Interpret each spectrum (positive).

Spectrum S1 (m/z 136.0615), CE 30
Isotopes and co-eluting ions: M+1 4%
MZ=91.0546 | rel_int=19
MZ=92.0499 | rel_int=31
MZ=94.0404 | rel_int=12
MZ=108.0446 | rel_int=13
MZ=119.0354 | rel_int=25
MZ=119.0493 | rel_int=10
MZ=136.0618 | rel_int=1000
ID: The ion is C5H6N5+. Elutes at 50 s.

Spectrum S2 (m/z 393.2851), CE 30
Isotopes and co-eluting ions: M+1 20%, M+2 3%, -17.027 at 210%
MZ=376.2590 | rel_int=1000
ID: Best ion formula, uncertain: C21H37N4O3+. Estimated probability 0.68. Elutes at 50 s.
Possible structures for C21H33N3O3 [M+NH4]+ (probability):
- 50% CC(C)(C)C(=O)Nc1cc(NC(=O)C(C)(C)C)cc(NC(=O)C(C)(C)C)c1
- 50% other
Peak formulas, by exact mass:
- 376.2590 C21H34N3O3+ loss of NH3

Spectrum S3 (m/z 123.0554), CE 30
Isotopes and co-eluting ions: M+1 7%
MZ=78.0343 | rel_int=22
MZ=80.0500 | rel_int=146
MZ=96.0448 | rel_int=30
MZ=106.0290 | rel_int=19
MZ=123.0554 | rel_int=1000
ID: Likely Nicotinamide, NC(=O)c1cccnc1 or a close isomer (C6H6N2O, [M+H]+). Likely class: Pyridines and derivatives. Estimated probability 0.73. Elutes at 51 s.
Possible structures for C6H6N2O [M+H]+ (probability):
- 45% Nicotinamide, NC(=O)c1cccnc1
- 55% other
Peak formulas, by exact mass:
- 78.0343 C5H4N+ loss of CH3NO
- 80.0500 C5H6N+ loss of HNCO
- 96.0448 C5H6NO+ loss of HCN
- 106.0290 C6H4NO+ loss of NH3
- 123.0554 C6H7N2O+ precursor

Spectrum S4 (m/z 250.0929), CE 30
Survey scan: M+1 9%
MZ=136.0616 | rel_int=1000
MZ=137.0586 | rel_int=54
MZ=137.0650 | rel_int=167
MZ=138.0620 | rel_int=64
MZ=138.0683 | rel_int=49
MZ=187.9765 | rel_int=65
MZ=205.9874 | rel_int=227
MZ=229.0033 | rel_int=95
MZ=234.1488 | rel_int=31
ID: The ion is C10H12N5O3+. Estimated probability 0.92. Elutes at 51 s.
Possible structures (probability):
- 30% Adenosine, Nc1ncnc2c1ncn2C1OC(CO)C(O)C1O as [M+H-H2O]+
- 6% Nc1ncnc2c1ncn2C1OC(CO)C=C1O as [M+H]+
- 4% Nc1ncnc2c1ncn2C1C=C(O)C(CO)O1 as [M+H]+ (in silico)
- 60% other
Peak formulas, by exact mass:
- 136.0616 C5H6N5+

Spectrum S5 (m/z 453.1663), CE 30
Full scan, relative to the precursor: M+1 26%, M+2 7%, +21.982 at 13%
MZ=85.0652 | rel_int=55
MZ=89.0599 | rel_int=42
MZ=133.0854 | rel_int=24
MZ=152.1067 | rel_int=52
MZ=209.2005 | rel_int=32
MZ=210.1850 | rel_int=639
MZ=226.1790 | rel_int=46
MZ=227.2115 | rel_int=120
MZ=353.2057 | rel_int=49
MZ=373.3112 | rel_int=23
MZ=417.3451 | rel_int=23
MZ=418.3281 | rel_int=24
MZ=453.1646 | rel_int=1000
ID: Low-mass fragments fit 89.0599 C4H9O2+, 85.0652 C5H9O+. Elutes at 52 s.

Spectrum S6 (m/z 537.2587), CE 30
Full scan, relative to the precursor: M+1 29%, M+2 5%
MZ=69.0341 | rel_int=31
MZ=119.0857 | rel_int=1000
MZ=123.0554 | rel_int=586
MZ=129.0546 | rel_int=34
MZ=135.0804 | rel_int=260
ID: Ranked ion formulas (unconfirmed): C30H37N2O7+, score 0.37. Low-mass fragments fit 119.0857 C9H11+. Elutes at 52 s.

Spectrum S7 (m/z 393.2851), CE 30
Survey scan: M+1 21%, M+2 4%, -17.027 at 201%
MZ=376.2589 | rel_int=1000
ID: Best ion formula, uncertain: C21H37N4O3+. Estimated probability 0.63. Elutes at 54 s.
Possible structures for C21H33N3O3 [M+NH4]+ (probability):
- 45% CC(C)(C)C(=O)Nc1cc(NC(=O)C(C)(C)C)cc(NC(=O)C(C)(C)C)c1
- 55% other
Peak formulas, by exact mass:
- 376.2589 C21H34N3O3+ loss of NH3

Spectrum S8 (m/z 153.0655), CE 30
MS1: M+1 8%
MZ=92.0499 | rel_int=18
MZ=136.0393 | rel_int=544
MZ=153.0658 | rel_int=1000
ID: [M+H]+ of C7H8N2O2, probably N1-Methyl-4-pyridone-3-carboxamide, Cn1ccc(=O)c(C(N)=O)c1. Likely class: Pyridines and derivatives. Estimated probability 0.79. Elutes at 54 s.
Possible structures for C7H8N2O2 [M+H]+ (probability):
- 79% N1-Methyl-4-pyridone-3-carboxamide, Cn1ccc(=O)c(C(N)=O)c1
- 21% other
Peak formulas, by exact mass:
- 136.0393 C7H6NO2+ loss of NH3
- 153.0658 C7H9N2O2+ precursor

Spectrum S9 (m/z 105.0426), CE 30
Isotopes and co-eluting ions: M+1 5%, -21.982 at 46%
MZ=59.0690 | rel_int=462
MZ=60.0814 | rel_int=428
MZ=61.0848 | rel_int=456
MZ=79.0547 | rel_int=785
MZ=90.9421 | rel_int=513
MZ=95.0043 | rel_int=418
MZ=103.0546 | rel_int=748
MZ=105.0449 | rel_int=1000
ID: Best ion formula, uncertain: C4H6N2Na+. Another ion of the same compound would help confirm this. Elutes at 55 s.

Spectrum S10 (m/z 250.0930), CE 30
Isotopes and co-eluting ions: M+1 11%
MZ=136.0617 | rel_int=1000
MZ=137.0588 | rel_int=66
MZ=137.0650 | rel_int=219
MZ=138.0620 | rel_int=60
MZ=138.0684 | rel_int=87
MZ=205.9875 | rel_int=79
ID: The ion is C10H12N5O3+. Estimated probability 0.92. Elutes at 57 s.
Possible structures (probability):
- 30% Adenosine, Nc1ncnc2c1ncn2C1OC(CO)C(O)C1O as [M+H-H2O]+
- 6% Nc1ncnc2c1ncn2C1OC(CO)C=C1O as [M+H]+
- 4% Nc1ncnc2c1ncn2C1C=C(O)C(CO)O1 as [M+H]+ (in silico)
- 60% other
Peak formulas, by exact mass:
- 136.0617 C5H6N5+

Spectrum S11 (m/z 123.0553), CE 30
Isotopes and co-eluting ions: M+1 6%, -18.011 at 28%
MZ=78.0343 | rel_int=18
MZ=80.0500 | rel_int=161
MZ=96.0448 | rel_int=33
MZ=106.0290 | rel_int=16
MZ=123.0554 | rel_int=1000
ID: Likely Nicotinamide, NC(=O)c1cccnc1 or a close isomer (C6H6N2O, [M+H]+). Estimated probability 0.73. Elutes at 57 s.
Possible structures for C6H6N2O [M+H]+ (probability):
- 45% Nicotinamide, NC(=O)c1cccnc1
- 55% other
Peak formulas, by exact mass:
- 78.0343 C5H4N+ loss of CH3NO
- 80.0500 C5H6N+ loss of HNCO
- 96.0448 C5H6NO+ loss of HCN
- 106.0290 C6H4NO+ loss of NH3
- 123.0554 C6H7N2O+ precursor

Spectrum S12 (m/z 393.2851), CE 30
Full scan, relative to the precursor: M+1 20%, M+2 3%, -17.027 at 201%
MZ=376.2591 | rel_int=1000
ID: [M+NH4]+ of C21H33N3O3; best candidate, uncertain: CC(C)(C)C(=O)Nc1cc(NC(=O)C(C)(C)C)cc(NC(=O)C(C)(C)C)c1. This scan alone may not settle the call. Estimated probability 0.55. Elutes at 57 s.
Possible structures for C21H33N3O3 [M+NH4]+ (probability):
- 55% CC(C)(C)C(=O)Nc1cc(NC(=O)C(C)(C)C)cc(NC(=O)C(C)(C)C)c1
- 45% other
Peak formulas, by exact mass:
- 376.2591 C21H34N3O3+ loss of NH3

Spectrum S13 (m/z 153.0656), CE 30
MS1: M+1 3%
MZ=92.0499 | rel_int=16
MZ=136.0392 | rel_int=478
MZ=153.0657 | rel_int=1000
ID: [M+H]+ of C7H8N2O2, probably N1-Methyl-4-pyridone-3-carboxamide, Cn1ccc(=O)c(C(N)=O)c1. Likely class: Pyridines and derivatives. Estimated probability 0.79. Elutes at 58 s.
Possible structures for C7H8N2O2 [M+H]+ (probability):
- 79% N1-Methyl-4-pyridone-3-carboxamide, Cn1ccc(=O)c(C(N)=O)c1
- 21% other
Peak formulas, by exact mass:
- 136.0392 C7H6NO2+ loss of NH3
- 153.0657 C7H9N2O2+ precursor

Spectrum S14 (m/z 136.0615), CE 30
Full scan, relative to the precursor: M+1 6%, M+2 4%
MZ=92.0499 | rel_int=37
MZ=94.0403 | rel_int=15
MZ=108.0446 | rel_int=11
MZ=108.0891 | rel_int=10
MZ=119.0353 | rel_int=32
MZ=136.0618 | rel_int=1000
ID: The ion is C5H6N5+. Elutes at 59 s.

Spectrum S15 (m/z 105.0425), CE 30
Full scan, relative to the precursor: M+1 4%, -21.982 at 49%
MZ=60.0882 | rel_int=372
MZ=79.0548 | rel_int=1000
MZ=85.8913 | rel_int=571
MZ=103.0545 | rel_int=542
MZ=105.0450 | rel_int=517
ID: The ion is C4H6N2Na+. Another ion of the same compound would help confirm this. Elutes at 59 s.

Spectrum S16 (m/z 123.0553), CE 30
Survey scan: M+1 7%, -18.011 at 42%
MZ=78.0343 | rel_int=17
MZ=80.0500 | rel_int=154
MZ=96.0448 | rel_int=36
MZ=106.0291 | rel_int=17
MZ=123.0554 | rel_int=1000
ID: Likely Nicotinamide, NC(=O)c1cccnc1 or a close isomer (C6H6N2O, [M+H]+). Likely class: Pyridines and derivatives. Estimated probability 0.73. Elutes at 61 s.
Possible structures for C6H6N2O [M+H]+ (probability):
- 45% Nicotinamide, NC(=O)c1cccnc1
- 55% other
Peak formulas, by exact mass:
- 78.0343 C5H4N+ loss of CH3NO
- 80.0500 C5H6N+ loss of HNCO
- 96.0448 C5H6NO+ loss of HCN
- 106.0291 C6H4NO+ loss of NH3
- 123.0554 C6H7N2O+ precursor

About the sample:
Organism: Mus musculus
Mass spectrometer: Thermo Q Exactive HF-X Orbitrap
Genotype: hepatic Pptc7 knockout
Extract: acetonitrile/methanol/water 4/4/2
Treatment: fasting 18 h
Method: HILIC positive mode
Material: Liver
Project: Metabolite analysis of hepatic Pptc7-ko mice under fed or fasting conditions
